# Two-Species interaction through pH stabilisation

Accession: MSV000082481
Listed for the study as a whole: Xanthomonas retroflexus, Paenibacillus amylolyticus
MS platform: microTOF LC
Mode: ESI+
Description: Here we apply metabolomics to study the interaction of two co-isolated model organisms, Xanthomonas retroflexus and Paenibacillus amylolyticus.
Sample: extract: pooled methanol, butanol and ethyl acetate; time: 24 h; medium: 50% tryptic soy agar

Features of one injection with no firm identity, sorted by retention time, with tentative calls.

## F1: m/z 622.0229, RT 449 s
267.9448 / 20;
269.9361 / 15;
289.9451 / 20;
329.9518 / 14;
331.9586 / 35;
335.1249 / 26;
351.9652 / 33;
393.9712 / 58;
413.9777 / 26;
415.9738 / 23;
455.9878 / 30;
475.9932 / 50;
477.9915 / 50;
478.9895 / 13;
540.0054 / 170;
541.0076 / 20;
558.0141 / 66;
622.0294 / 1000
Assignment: Likely inorganic or metal-containing ion. A better scan would help confirm this. Confidence 0.74.

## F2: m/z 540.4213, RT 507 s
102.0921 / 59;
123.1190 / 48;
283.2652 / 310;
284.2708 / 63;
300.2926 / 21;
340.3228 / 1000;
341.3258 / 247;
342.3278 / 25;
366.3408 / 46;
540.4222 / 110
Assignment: Ion C31H58NO6+, likely [M+H]+ of C31H57NO6; structure open. A better scan would help confirm this. Confidence 0.72.
Chance of each structure for C31H57NO6 [M+H]+: CCCCCCCCCCCCCCCC(=O)OCCN1C(C)(C)CC(OC(=O)CCC(=O)O)CC1(C)C (in silico): 18%; something else: 82%
Annotated peaks: 102.0921: C5H12NO+; 123.1190: C9H15+; 283.2652: C18H35O2+; 340.3228: C21H42NO2+; 366.3408: C23H44NO2+

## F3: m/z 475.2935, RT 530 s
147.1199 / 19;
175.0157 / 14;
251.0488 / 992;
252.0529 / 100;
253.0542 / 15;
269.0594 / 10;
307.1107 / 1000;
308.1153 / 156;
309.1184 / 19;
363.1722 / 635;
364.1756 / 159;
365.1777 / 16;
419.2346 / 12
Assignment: [M+H]+ of C28H43O4P; best candidate, uncertain: bis(2,4-ditert-butylphenyl) hydrogen phosphate, CC(C)(C)c1ccc(OP(=O)(O)Oc2ccc(C(C)(C)C)cc2C(C)(C)C)c(C(C)(C)C)c1. Confidence 0.57.
Chance of each structure for C28H43O4P [M+H]+: bis(2,4-ditert-butylphenyl) hydrogen phosphate, CC(C)(C)c1ccc(OP(=O)(O)Oc2ccc(C(C)(C)C)cc2C(C)(C)C)c(C(C)(C)C)c1: 57%; something else: 43%
Annotated peaks: 307.1107: C16H20O4P+; 363.1722: C20H28O4P+

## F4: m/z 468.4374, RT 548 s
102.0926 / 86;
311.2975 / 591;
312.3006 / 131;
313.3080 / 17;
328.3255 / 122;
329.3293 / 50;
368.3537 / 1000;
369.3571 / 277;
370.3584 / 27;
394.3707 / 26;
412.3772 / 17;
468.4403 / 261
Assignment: Tentatively CCCCCCCCCCCCCCCCCC(=O)OCCN1C(C)(C)CC(O)CC1(C)C or a related isomer (C29H57NO3, [M+H]+). Class: Fatty Acyls. Confidence 0.63.
Chance of each structure for C29H57NO3 [M+H]+: CCCCCCCCCCCCCCCCCC(=O)OCCN1C(C)(C)CC(O)CC1(C)C: 63%; something else: 37%
Annotated peaks: 102.0926: C5H12NO+; 311.2975: C20H39O2+; 328.3255: C20H42NO2+; 368.3537: C23H46NO2+; 468.4403: C29H58NO3+ (precursor)

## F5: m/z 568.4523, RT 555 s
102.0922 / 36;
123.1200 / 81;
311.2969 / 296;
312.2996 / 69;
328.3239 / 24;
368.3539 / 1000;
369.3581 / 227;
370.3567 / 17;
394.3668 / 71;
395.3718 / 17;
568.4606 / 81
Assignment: Best ion formula, uncertain: C33H62NO6+. A better scan would help confirm this. Confidence 0.70.
Chance of each structure for C33H61NO6 [M+H]+: CCCCCCCCCCCCCCCCCC(=O)OCCN1C(C)(C)CC(OC(=O)CCC(=O)O)CC1(C)C (in silico): 13%; something else: 87%
Annotated peaks: 311.2969: C20H39O2+; 368.3539: C23H46NO2+; 394.3668: C25H48NO2+; 568.4606: C33H62NO6+ (precursor)
